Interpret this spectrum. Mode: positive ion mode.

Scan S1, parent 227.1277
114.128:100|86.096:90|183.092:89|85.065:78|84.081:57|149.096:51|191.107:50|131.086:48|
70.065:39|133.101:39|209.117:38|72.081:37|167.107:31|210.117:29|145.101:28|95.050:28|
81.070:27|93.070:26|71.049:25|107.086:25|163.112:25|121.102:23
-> Mass differences fit H2O to 209.117, 2 H2O to 191.107, C2H4O2 to 167.107, C6H10O4 to 81.070. Low-mass fragments fit 133.101 C10H13+, 121.102 C9H13+, 107.086 C8H11+, 95.050 C6H7O+, 93.070 C7H9+, 86.096 C5H12N+, 84.081 C5H10N+, 81.070 C6H9+, 72.081 C4H10N+, 70.065 C4H8N+. Often a marker: 86.096 (leucine or isoleucine immonium), 84.081 (lysine or pipecolate immonium), 70.065 (proline immonium); isomers are possible. RT = 2.0 min

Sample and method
Source: Mus musculus
Mass spectrometer: Q-Exactive
Preparation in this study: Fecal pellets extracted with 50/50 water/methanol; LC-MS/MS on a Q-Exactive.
Genotype: LDLR knockout
Cage: 9
Treatment: intermittent hypoxia (IHH)
Setting: In chamber
Dose: 4 weeks
Time: collection 1
Latitude and longitude as deposited: 32.84 N, 117.26 W
Medium: high-fat diet
Material: feces
Extract: 50/50 water/methanol
Project: Mouse Fecal Metabolites
Accession: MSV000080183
